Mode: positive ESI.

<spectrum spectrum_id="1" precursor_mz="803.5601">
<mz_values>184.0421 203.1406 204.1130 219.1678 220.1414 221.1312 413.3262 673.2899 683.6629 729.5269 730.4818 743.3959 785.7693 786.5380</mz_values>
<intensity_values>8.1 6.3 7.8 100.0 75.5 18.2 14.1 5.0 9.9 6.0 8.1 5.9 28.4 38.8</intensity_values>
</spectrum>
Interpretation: Ion formula probably C48H73N4O6+. What was isolated is the M+2 isotope of that ion. RT 14.6 min.

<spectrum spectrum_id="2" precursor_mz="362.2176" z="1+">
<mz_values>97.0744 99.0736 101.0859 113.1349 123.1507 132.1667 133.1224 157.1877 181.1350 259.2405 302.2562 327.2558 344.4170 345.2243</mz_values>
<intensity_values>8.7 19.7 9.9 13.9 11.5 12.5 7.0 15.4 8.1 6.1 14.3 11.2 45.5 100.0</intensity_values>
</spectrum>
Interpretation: Ion formula C17H32NO7+; adduct and structure open. A better scan would help confirm this. Much of the strong signal is not assigned to this ion. RT 14.7 min.

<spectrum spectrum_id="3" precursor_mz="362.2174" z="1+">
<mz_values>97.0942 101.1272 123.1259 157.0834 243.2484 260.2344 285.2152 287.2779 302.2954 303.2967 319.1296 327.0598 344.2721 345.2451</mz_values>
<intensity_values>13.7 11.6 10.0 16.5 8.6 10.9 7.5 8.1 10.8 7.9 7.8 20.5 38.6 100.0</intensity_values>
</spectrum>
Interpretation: Ion formula C17H32NO7+; adduct and structure open. A better scan would help confirm this. Much of the strong signal is not assigned to this ion. RT 15.1 min.

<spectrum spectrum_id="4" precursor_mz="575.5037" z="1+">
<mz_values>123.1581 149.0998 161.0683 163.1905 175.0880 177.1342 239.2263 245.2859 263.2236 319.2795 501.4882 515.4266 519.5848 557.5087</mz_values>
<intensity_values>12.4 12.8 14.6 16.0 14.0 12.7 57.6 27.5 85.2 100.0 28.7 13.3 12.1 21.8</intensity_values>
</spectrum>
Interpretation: Ion formula C37H67O4+; adduct and structure open. A better scan would help confirm this. RT 15.2 min.

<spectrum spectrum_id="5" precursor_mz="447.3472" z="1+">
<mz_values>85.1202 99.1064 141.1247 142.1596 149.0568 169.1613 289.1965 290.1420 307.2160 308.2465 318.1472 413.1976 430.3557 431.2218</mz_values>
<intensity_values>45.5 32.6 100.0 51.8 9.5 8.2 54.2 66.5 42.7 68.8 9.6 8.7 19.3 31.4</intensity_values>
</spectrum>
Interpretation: Ion formula probably C28H47O4+. A better scan would help confirm this. Much of the strong signal is not assigned to this ion. RT 15.2 min.

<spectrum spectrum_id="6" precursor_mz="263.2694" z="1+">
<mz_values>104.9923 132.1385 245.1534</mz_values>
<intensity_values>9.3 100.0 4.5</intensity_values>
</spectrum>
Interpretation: Ion formula probably C14H35N2O2+. Confidence 0.74. RT 15.2 min.

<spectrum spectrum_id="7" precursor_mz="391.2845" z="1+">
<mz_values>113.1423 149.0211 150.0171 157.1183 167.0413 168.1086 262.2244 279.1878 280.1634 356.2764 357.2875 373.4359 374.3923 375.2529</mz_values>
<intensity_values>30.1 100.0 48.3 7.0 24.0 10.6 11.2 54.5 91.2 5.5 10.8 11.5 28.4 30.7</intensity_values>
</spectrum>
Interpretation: Ion formula probably C24H39O4+. Much of the strong signal is not assigned to this ion. RT 15.3 min.

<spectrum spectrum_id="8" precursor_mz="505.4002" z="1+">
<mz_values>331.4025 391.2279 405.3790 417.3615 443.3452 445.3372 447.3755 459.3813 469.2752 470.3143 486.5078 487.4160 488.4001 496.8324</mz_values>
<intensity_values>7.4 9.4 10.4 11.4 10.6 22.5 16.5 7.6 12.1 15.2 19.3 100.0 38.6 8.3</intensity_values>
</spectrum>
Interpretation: Ion formula probably C30H53N2O4+. A better scan would help confirm this. Much of the strong signal is not assigned to this ion. RT 15.5 min.

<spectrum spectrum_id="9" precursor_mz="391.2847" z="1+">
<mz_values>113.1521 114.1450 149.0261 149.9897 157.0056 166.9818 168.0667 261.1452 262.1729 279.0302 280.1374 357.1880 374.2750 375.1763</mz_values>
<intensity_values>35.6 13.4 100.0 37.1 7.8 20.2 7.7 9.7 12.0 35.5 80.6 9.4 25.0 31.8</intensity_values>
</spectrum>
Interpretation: Ion formula probably C24H39O4+. Much of the strong signal is not assigned to this ion. RT 15.9 min.

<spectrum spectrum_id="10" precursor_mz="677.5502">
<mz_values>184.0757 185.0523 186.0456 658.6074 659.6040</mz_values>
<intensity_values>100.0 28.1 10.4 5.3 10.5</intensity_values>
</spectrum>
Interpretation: Ion formula probably C37H76N2O6P+. What was isolated is the M+2 isotope of that ion. Confidence 0.60. RT 15.9 min.

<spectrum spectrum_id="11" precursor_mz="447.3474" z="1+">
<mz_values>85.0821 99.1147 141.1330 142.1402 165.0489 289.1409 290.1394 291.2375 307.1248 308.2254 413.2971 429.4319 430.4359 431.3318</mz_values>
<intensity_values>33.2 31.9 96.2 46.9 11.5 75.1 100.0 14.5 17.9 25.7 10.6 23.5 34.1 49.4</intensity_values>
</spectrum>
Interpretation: Ion formula probably C28H47O4+. A better scan would help confirm this. Much of the strong signal is not assigned to this ion. RT 16.0 min.

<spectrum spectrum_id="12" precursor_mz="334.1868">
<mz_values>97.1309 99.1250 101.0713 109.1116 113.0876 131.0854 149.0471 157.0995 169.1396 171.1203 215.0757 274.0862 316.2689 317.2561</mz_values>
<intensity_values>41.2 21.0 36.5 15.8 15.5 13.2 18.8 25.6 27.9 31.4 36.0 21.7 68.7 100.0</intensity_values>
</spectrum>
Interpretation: Fragments with one fitting formula: 131.0854 C10H11+, 101.0713 C4H9N2O+. RT 16.1 min.

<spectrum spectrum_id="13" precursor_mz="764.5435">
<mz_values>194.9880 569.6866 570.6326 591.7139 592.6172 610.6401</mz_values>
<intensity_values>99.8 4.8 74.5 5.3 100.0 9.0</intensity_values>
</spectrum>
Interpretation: Ion formula probably C40H79NO10P+. A better scan would help confirm this. Much of the strong signal is not assigned to this ion. RT 16.2 min.

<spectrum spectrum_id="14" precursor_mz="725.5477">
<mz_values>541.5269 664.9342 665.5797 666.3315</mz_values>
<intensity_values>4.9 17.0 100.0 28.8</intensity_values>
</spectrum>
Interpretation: Ion formula C39H77N2NaO6P+; adduct and structure open. What was isolated is the M+2 isotope of that ion. RT 16.4 min.

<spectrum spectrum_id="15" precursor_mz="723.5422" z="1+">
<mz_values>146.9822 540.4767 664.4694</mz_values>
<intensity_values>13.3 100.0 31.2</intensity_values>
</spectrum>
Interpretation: A weak lead: SM 34:2;O2, C39H77N2O6P, [M+Na]+. Confidence 0.54. RT 16.4 min.

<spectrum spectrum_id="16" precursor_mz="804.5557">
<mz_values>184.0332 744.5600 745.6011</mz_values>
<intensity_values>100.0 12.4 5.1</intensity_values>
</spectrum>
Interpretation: Ion formula probably C46H79NO8P+. A better scan would help confirm this. RT 16.5 min.

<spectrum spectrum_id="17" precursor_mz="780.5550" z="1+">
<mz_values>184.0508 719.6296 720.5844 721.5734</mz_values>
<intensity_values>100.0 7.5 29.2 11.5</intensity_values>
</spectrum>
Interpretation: Ion formula probably C44H79NO8P+. A better scan would help confirm this. RT 16.5 min.

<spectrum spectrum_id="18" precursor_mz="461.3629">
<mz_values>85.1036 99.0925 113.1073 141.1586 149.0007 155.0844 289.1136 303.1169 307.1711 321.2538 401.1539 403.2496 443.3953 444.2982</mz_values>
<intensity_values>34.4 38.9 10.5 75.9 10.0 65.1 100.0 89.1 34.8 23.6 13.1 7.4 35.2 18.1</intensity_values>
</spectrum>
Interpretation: Ion formula probably C29H49O4+. A better scan would help confirm this. Much of the strong signal is not assigned to this ion. RT 16.6 min.

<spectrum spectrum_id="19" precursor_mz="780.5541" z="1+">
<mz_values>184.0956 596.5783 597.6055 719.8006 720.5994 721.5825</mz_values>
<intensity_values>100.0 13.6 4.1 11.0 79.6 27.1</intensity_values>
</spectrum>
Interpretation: Ion formula probably C44H79NO8P+. RT 17.0 min.

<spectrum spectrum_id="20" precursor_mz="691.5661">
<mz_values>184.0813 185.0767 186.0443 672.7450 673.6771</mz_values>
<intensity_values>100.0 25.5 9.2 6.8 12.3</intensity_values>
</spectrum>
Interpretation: Reads as inorganic or metal-containing ion. A better scan would help confirm this. Confidence 0.62. RT 17.1 min.

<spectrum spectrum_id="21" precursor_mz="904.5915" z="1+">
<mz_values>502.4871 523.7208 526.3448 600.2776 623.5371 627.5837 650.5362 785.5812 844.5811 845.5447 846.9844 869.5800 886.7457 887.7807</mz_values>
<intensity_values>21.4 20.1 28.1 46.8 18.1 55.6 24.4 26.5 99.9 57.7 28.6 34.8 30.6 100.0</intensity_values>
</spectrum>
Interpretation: Ion formula probably C47H87NO13P+. RT 17.2 min.

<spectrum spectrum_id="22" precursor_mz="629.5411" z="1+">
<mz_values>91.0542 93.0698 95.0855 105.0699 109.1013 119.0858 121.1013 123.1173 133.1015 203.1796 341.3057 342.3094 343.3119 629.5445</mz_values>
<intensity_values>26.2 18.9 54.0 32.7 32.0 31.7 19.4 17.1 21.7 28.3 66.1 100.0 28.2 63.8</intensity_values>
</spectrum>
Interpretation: Ion formula probably C41H71O4+. What was isolated is the M+2 isotope of that ion. Confidence 0.85. RT 17.2 min.

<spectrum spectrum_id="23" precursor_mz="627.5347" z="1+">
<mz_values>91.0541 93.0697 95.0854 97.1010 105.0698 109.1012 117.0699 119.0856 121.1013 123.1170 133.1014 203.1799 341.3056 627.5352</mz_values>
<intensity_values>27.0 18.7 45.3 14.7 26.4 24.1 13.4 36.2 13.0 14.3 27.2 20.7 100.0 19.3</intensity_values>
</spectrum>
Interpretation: Ion formula probably C41H71O4+. RT 17.4 min.

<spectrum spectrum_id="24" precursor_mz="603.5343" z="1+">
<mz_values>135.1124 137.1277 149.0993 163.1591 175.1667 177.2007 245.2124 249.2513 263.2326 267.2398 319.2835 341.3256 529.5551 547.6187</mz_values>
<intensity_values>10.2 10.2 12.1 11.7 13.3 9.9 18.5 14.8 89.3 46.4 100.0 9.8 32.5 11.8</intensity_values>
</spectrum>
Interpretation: Ion formula probably C39H71O4+. RT 17.4 min.

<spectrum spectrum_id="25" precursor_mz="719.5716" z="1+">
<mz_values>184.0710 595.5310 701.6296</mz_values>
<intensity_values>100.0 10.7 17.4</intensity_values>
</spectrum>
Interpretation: Ion formula probably C39H80N2O7P+. A better scan would help confirm this. RT 17.5 min.

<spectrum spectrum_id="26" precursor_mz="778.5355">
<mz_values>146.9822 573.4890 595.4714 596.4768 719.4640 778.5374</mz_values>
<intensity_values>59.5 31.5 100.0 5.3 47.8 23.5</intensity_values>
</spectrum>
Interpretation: Ion formula probably C42H78NNaO8P+. Class: Glycerophospholipids. Confidence 0.51. RT 17.5 min.

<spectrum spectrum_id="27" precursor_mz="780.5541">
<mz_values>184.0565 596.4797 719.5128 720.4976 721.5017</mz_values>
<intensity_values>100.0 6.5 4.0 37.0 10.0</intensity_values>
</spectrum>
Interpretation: Ion formula probably C44H79NO8P+. RT 17.6 min.

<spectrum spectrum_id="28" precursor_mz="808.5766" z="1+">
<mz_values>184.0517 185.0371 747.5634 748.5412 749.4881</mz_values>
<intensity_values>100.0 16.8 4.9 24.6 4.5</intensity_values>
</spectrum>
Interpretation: A weak lead: PC 38:6, C46H80NO8P, [M+H]+. What was isolated is the M+2 isotope of that ion. Confidence 0.55. RT 17.6 min.

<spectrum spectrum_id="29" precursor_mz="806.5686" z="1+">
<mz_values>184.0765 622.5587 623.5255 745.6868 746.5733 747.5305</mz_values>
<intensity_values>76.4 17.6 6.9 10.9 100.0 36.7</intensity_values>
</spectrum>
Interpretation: Ion formula probably C46H81NO8P+. Confidence 0.82. RT 17.6 min.

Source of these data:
Source: Homo sapiens
Mass spectrometer: LTQ Velos ETD
Method: LC-MS/MS lipidomics positive mode
Material: blood plasma
Clinical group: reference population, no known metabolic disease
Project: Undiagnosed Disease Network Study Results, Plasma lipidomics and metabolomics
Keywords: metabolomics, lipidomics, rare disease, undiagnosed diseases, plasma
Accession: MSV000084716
